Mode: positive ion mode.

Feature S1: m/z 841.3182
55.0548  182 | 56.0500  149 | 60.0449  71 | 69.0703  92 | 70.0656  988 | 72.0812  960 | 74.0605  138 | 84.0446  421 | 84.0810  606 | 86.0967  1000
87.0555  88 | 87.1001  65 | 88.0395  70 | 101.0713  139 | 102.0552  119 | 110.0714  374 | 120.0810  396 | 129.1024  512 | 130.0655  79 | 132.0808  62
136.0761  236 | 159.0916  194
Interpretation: Small ions: 159.0916 C10H11N2+, 136.0761 C8H10NO+, 132.0808 C9H10N+, 130.0655 C9H8N+, 129.1024 C6H13N2O+, 120.0810 C8H10N+, 110.0714 C5H8N3+, 102.0552 C4H8NO2+, 101.0713 C4H9N2O+, 88.0395 C3H6NO2+, 87.0555 C3H7N2O+, 86.0967 C5H12N+, 84.0810 C5H10N+, 84.0446 C4H6NO+, 74.0605 C3H8NO+, 72.0812 C4H10N+, 70.0656 C4H8N+, 69.0703 C5H9+, 60.0449 C2H6NO+, 56.0500 C3H6N+, 55.0548 C4H7+. Observed at 4.8 min.

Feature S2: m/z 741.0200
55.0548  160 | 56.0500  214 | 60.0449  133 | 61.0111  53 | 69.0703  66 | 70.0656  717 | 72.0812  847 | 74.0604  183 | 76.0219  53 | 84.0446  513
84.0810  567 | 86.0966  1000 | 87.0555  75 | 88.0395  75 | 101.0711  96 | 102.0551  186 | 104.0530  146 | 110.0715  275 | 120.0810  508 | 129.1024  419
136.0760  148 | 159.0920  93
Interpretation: Small ions: 159.0920 C10H11N2+, 136.0760 C8H10NO+, 129.1024 C6H13N2O+, 120.0810 C8H10N+, 110.0715 C5H8N3+, 102.0551 C4H8NO2+, 101.0711 C4H9N2O+, 88.0395 C3H6NO2+, 87.0555 C3H7N2O+, 86.0966 C5H12N+, 84.0810 C5H10N+, 84.0446 C4H6NO+, 74.0604 C3H8NO+, 72.0812 C4H10N+, 70.0656 C4H8N+, 69.0703 C5H9+, 60.0449 C2H6NO+, 56.0500 C3H6N+, 55.0548 C4H7+. Observed at 4.7 min.

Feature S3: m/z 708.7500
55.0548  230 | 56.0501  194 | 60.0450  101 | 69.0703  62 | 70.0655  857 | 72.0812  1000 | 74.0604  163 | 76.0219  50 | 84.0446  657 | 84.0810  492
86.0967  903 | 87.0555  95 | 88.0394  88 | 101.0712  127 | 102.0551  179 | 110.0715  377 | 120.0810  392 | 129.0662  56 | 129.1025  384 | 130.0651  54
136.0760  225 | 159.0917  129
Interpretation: Small ions: 159.0917 C10H11N2+, 136.0760 C8H10NO+, 130.0651 C9H8N+, 129.1025 C6H13N2O+, 129.0662 C5H9N2O2+, 120.0810 C8H10N+, 110.0715 C5H8N3+, 102.0551 C4H8NO2+, 101.0712 C4H9N2O+, 88.0394 C3H6NO2+, 87.0555 C3H7N2O+, 86.0967 C5H12N+, 84.0810 C5H10N+, 84.0446 C4H6NO+, 74.0604 C3H8NO+, 72.0812 C4H10N+, 70.0655 C4H8N+, 69.0703 C5H9+, 60.0450 C2H6NO+, 56.0501 C3H6N+, 55.0548 C4H7+. Observed at 4.6 min.

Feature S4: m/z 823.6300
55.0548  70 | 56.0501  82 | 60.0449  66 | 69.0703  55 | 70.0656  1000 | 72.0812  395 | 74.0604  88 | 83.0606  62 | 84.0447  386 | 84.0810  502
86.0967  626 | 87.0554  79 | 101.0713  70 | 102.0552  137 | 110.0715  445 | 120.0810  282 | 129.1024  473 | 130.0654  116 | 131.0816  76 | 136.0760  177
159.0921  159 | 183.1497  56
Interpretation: Small ions: 159.0921 C10H11N2+, 136.0760 C8H10NO+, 131.0816 C5H11N2O2+, 130.0654 C9H8N+, 129.1024 C6H13N2O+, 120.0810 C8H10N+, 110.0715 C5H8N3+, 102.0552 C4H8NO2+, 101.0713 C4H9N2O+, 87.0554 C3H7N2O+, 86.0967 C5H12N+, 84.0810 C5H10N+, 84.0447 C4H6NO+, 83.0606 C4H7N2+, 74.0604 C3H8NO+, 72.0812 C4H10N+, 70.0656 C4H8N+, 69.0703 C5H9+, 60.0449 C2H6NO+, 56.0501 C3H6N+, 55.0548 C4H7+. Observed at 4.5 min.

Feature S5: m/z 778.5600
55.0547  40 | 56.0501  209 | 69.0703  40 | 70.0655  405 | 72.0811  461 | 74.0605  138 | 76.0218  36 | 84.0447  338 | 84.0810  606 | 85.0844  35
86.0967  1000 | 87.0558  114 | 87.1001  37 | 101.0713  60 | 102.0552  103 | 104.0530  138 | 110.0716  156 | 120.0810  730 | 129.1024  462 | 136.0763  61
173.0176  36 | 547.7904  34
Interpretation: Small ions: 136.0763 C8H10NO+, 129.1024 C6H13N2O+, 120.0810 C8H10N+, 110.0716 C5H8N3+, 102.0552 C4H8NO2+, 101.0713 C4H9N2O+, 87.0558 C3H7N2O+, 86.0967 C5H12N+, 84.0810 C5H10N+, 84.0447 C4H6NO+, 74.0605 C3H8NO+, 72.0811 C4H10N+, 70.0655 C4H8N+, 56.0501 C3H6N+. Observed at 4.1 min.

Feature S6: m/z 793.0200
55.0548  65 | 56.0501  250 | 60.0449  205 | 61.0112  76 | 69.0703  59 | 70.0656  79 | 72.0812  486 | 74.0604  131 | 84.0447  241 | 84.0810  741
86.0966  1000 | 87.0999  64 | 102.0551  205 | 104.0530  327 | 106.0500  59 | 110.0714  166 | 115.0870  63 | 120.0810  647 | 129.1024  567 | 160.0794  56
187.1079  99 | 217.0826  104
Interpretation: Small ions: 129.1024 C6H13N2O+, 120.0810 C8H10N+, 115.0870 C5H11N2O+, 110.0714 C5H8N3+, 106.0500 C3H8NO3+, 102.0551 C4H8NO2+, 86.0966 C5H12N+, 84.0810 C5H10N+, 84.0447 C4H6NO+, 74.0604 C3H8NO+, 72.0812 C4H10N+, 70.0656 C4H8N+, 69.0703 C5H9+, 60.0449 C2H6NO+, 56.0501 C3H6N+, 55.0548 C4H7+. Observed at 4.1 min.

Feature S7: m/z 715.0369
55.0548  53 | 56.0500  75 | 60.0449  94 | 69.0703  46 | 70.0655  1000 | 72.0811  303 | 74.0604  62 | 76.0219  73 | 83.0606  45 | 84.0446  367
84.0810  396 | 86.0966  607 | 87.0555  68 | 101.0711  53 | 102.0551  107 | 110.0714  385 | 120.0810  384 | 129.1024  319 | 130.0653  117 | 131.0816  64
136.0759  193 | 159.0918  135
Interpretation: Small ions: 159.0918 C10H11N2+, 136.0759 C8H10NO+, 131.0816 C5H11N2O2+, 130.0653 C9H8N+, 129.1024 C6H13N2O+, 120.0810 C8H10N+, 110.0714 C5H8N3+, 102.0551 C4H8NO2+, 101.0711 C4H9N2O+, 87.0555 C3H7N2O+, 86.0966 C5H12N+, 84.0810 C5H10N+, 84.0446 C4H6NO+, 74.0604 C3H8NO+, 72.0811 C4H10N+, 70.0655 C4H8N+, 60.0449 C2H6NO+, 56.0500 C3H6N+, 55.0548 C4H7+. Observed at 4.5 min.

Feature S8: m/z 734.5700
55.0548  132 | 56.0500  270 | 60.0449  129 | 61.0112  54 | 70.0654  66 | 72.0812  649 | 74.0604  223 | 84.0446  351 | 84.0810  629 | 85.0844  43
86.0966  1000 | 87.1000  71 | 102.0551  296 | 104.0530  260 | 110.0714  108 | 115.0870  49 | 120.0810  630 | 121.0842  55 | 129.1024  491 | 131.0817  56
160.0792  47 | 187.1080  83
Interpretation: Small ions: 131.0817 C5H11N2O2+, 129.1024 C6H13N2O+, 120.0810 C8H10N+, 110.0714 C5H8N3+, 102.0551 C4H8NO2+, 86.0966 C5H12N+, 84.0810 C5H10N+, 84.0446 C4H6NO+, 74.0604 C3H8NO+, 72.0812 C4H10N+, 70.0654 C4H8N+, 60.0449 C2H6NO+, 56.0500 C3H6N+, 55.0548 C4H7+. Observed at 4.2 min.

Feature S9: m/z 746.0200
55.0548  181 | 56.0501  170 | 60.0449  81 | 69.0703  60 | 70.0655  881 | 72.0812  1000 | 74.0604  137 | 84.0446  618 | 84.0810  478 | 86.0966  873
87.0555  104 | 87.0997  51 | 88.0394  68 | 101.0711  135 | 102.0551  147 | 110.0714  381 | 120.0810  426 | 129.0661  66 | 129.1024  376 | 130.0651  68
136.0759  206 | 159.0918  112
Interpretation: Small ions: 159.0918 C10H11N2+, 136.0759 C8H10NO+, 130.0651 C9H8N+, 129.1024 C6H13N2O+, 129.0661 C5H9N2O2+, 120.0810 C8H10N+, 110.0714 C5H8N3+, 102.0551 C4H8NO2+, 101.0711 C4H9N2O+, 88.0394 C3H6NO2+, 87.0555 C3H7N2O+, 86.0966 C5H12N+, 84.0810 C5H10N+, 84.0446 C4H6NO+, 74.0604 C3H8NO+, 72.0812 C4H10N+, 70.0655 C4H8N+, 69.0703 C5H9+, 60.0449 C2H6NO+, 56.0501 C3H6N+, 55.0548 C4H7+. Observed at 4.5 min.

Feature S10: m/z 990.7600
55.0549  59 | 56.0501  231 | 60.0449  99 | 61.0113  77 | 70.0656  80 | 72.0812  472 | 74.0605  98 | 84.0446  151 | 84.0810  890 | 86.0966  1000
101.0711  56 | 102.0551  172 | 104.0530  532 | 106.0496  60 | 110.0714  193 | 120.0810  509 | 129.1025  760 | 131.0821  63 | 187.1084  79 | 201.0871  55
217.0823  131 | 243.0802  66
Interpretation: Small ions: 131.0821 C5H11N2O2+, 129.1025 C6H13N2O+, 120.0810 C8H10N+, 110.0714 C5H8N3+, 106.0496 C3H8NO3+, 102.0551 C4H8NO2+, 101.0711 C4H9N2O+, 86.0966 C5H12N+, 84.0810 C5H10N+, 84.0446 C4H6NO+, 74.0605 C3H8NO+, 72.0812 C4H10N+, 70.0656 C4H8N+, 60.0449 C2H6NO+, 56.0501 C3H6N+, 55.0549 C4H7+. Observed at 4.2 min.

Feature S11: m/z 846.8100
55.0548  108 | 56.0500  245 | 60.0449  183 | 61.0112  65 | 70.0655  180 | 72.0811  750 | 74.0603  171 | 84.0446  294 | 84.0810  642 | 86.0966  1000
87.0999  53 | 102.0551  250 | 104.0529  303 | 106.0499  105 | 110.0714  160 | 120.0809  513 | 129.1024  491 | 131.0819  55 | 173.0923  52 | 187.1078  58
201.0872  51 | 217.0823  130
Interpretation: Small ions: 173.0923 C7H13N2O3+, 131.0819 C5H11N2O2+, 129.1024 C6H13N2O+, 120.0809 C8H10N+, 110.0714 C5H8N3+, 106.0499 C3H8NO3+, 102.0551 C4H8NO2+, 86.0966 C5H12N+, 84.0810 C5H10N+, 84.0446 C4H6NO+, 74.0603 C3H8NO+, 72.0811 C4H10N+, 70.0655 C4H8N+, 60.0449 C2H6NO+, 56.0500 C3H6N+, 55.0548 C4H7+. Observed at 4.8 min.

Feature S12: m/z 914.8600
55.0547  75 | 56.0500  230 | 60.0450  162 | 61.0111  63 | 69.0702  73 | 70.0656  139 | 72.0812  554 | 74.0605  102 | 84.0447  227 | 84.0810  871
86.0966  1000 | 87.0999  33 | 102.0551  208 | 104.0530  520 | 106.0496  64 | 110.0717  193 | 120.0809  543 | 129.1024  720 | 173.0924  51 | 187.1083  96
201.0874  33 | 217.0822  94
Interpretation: Small ions: 173.0924 C7H13N2O3+, 129.1024 C6H13N2O+, 120.0809 C8H10N+, 110.0717 C5H8N3+, 106.0496 C3H8NO3+, 102.0551 C4H8NO2+, 86.0966 C5H12N+, 84.0810 C5H10N+, 84.0447 C4H6NO+, 74.0605 C3H8NO+, 72.0812 C4H10N+, 70.0656 C4H8N+, 69.0702 C5H9+, 60.0450 C2H6NO+, 56.0500 C3H6N+, 55.0547 C4H7+. Observed at 4.3 min.

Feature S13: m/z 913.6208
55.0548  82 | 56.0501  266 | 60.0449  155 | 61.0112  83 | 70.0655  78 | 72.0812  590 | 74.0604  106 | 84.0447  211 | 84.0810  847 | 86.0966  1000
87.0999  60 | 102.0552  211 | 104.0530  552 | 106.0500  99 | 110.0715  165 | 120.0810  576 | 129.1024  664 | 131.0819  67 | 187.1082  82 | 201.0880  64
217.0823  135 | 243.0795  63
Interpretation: Small ions: 131.0819 C5H11N2O2+, 129.1024 C6H13N2O+, 120.0810 C8H10N+, 110.0715 C5H8N3+, 106.0500 C3H8NO3+, 102.0552 C4H8NO2+, 86.0966 C5H12N+, 84.0810 C5H10N+, 84.0447 C4H6NO+, 74.0604 C3H8NO+, 72.0812 C4H10N+, 70.0655 C4H8N+, 60.0449 C2H6NO+, 56.0501 C3H6N+, 55.0548 C4H7+. Observed at 4.2 min.

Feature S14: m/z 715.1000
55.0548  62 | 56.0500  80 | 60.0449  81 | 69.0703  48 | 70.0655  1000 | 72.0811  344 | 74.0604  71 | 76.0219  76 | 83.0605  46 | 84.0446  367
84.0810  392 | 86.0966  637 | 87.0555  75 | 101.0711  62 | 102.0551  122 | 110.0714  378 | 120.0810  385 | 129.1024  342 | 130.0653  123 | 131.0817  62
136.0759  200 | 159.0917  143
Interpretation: Small ions: 159.0917 C10H11N2+, 136.0759 C8H10NO+, 131.0817 C5H11N2O2+, 130.0653 C9H8N+, 129.1024 C6H13N2O+, 120.0810 C8H10N+, 110.0714 C5H8N3+, 102.0551 C4H8NO2+, 101.0711 C4H9N2O+, 87.0555 C3H7N2O+, 86.0966 C5H12N+, 84.0810 C5H10N+, 84.0446 C4H6NO+, 74.0604 C3H8NO+, 72.0811 C4H10N+, 70.0655 C4H8N+, 60.0449 C2H6NO+, 56.0500 C3H6N+, 55.0548 C4H7+. Observed at 4.6 min.

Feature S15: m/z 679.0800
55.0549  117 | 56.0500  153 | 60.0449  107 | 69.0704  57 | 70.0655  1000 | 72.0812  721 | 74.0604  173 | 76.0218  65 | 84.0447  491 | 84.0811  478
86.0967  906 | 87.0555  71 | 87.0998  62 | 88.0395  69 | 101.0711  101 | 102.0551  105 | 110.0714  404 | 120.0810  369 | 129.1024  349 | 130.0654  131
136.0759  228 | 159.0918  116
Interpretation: Small ions: 159.0918 C10H11N2+, 136.0759 C8H10NO+, 130.0654 C9H8N+, 129.1024 C6H13N2O+, 120.0810 C8H10N+, 110.0714 C5H8N3+, 102.0551 C4H8NO2+, 101.0711 C4H9N2O+, 88.0395 C3H6NO2+, 87.0555 C3H7N2O+, 86.0967 C5H12N+, 84.0811 C5H10N+, 84.0447 C4H6NO+, 74.0604 C3H8NO+, 72.0812 C4H10N+, 70.0655 C4H8N+, 69.0704 C5H9+, 60.0449 C2H6NO+, 56.0500 C3H6N+, 55.0549 C4H7+. Observed at 4.5 min.

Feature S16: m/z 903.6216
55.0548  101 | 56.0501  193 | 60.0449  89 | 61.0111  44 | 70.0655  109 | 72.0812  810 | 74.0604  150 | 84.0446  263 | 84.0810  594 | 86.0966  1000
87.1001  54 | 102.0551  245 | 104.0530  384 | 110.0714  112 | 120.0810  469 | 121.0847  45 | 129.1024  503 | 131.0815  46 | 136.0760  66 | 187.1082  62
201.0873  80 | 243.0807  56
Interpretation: Small ions: 136.0760 C8H10NO+, 129.1024 C6H13N2O+, 120.0810 C8H10N+, 110.0714 C5H8N3+, 102.0551 C4H8NO2+, 86.0966 C5H12N+, 84.0810 C5H10N+, 84.0446 C4H6NO+, 74.0604 C3H8NO+, 72.0812 C4H10N+, 70.0655 C4H8N+, 60.0449 C2H6NO+, 56.0501 C3H6N+, 55.0548 C4H7+. Observed at 4.2 min.

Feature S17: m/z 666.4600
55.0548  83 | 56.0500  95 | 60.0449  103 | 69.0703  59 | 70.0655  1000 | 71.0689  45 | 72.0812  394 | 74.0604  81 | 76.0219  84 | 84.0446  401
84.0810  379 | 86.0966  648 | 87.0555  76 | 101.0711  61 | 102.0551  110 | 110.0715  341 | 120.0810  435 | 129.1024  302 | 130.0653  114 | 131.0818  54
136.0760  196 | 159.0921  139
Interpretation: Small ions: 159.0921 C10H11N2+, 136.0760 C8H10NO+, 131.0818 C5H11N2O2+, 130.0653 C9H8N+, 129.1024 C6H13N2O+, 120.0810 C8H10N+, 110.0715 C5H8N3+, 102.0551 C4H8NO2+, 101.0711 C4H9N2O+, 87.0555 C3H7N2O+, 86.0966 C5H12N+, 84.0810 C5H10N+, 84.0446 C4H6NO+, 74.0604 C3H8NO+, 72.0812 C4H10N+, 70.0655 C4H8N+, 69.0703 C5H9+, 60.0449 C2H6NO+, 56.0500 C3H6N+, 55.0548 C4H7+. Observed at 4.5 min.

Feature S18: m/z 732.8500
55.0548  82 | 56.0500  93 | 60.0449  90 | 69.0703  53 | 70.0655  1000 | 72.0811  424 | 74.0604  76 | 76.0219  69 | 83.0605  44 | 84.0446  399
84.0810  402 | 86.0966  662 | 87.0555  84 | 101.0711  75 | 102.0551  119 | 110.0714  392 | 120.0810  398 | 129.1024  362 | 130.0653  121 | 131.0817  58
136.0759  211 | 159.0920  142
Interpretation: Small ions: 159.0920 C10H11N2+, 136.0759 C8H10NO+, 131.0817 C5H11N2O2+, 130.0653 C9H8N+, 129.1024 C6H13N2O+, 120.0810 C8H10N+, 110.0714 C5H8N3+, 102.0551 C4H8NO2+, 101.0711 C4H9N2O+, 87.0555 C3H7N2O+, 86.0966 C5H12N+, 84.0810 C5H10N+, 84.0446 C4H6NO+, 74.0604 C3H8NO+, 72.0811 C4H10N+, 70.0655 C4H8N+, 69.0703 C5H9+, 60.0449 C2H6NO+, 56.0500 C3H6N+, 55.0548 C4H7+. Observed at 4.6 min.

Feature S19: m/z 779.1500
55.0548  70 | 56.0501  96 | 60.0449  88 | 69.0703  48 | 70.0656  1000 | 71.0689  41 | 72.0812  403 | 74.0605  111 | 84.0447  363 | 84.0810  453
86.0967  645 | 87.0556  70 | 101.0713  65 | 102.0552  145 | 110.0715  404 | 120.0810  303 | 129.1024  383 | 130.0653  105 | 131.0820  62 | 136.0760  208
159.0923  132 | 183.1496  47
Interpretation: Small ions: 159.0923 C10H11N2+, 136.0760 C8H10NO+, 131.0820 C5H11N2O2+, 130.0653 C9H8N+, 129.1024 C6H13N2O+, 120.0810 C8H10N+, 110.0715 C5H8N3+, 102.0552 C4H8NO2+, 101.0713 C4H9N2O+, 87.0556 C3H7N2O+, 86.0967 C5H12N+, 84.0810 C5H10N+, 84.0447 C4H6NO+, 74.0605 C3H8NO+, 72.0812 C4H10N+, 70.0656 C4H8N+, 60.0449 C2H6NO+, 56.0501 C3H6N+, 55.0548 C4H7+. Observed at 4.5 min.

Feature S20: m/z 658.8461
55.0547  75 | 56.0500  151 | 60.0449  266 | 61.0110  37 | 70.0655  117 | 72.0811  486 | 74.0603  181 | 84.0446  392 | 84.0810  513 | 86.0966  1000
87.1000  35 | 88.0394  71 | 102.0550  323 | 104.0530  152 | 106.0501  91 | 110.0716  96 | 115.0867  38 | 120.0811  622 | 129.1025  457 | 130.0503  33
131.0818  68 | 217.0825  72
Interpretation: Small ions: 131.0818 C5H11N2O2+, 129.1025 C6H13N2O+, 120.0811 C8H10N+, 110.0716 C5H8N3+, 106.0501 C3H8NO3+, 102.0550 C4H8NO2+, 88.0394 C3H6NO2+, 86.0966 C5H12N+, 84.0810 C5H10N+, 84.0446 C4H6NO+, 74.0603 C3H8NO+, 72.0811 C4H10N+, 70.0655 C4H8N+, 60.0449 C2H6NO+, 56.0500 C3H6N+, 55.0547 C4H7+. Observed at 4.3 min.

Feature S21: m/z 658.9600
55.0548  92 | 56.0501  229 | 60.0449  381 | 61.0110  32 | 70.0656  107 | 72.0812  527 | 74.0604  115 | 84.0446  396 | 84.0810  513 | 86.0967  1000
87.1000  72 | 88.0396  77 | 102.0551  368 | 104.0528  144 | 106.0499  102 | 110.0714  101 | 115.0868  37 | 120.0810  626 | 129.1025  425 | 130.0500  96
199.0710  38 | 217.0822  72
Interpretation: Small ions: 130.0500 C5H8NO3+, 129.1025 C6H13N2O+, 120.0810 C8H10N+, 110.0714 C5H8N3+, 106.0499 C3H8NO3+, 102.0551 C4H8NO2+, 88.0396 C3H6NO2+, 86.0967 C5H12N+, 84.0810 C5H10N+, 84.0446 C4H6NO+, 74.0604 C3H8NO+, 72.0812 C4H10N+, 70.0656 C4H8N+, 60.0449 C2H6NO+, 56.0501 C3H6N+, 55.0548 C4H7+. Observed at 4.2 min.

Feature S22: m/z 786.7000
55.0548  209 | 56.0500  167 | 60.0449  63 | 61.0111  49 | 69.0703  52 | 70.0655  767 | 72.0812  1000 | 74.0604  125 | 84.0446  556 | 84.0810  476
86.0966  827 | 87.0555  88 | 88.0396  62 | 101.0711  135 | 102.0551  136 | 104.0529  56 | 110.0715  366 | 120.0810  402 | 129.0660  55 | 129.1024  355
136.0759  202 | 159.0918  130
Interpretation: Small ions: 159.0918 C10H11N2+, 136.0759 C8H10NO+, 129.1024 C6H13N2O+, 129.0660 C5H9N2O2+, 120.0810 C8H10N+, 110.0715 C5H8N3+, 102.0551 C4H8NO2+, 101.0711 C4H9N2O+, 88.0396 C3H6NO2+, 87.0555 C3H7N2O+, 86.0966 C5H12N+, 84.0810 C5H10N+, 84.0446 C4H6NO+, 74.0604 C3H8NO+, 72.0812 C4H10N+, 70.0655 C4H8N+, 69.0703 C5H9+, 60.0449 C2H6NO+, 56.0500 C3H6N+, 55.0548 C4H7+. Observed at 4.8 min.

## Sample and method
Organism: Mus musculus
Acquired on: Q Exactive
Study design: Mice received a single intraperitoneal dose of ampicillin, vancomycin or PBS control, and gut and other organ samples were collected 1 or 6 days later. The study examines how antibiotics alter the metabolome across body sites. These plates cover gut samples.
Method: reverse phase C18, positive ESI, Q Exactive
Extract: methanol-water (1:1)
Title: ABX 3D Mouse Plates 1-16
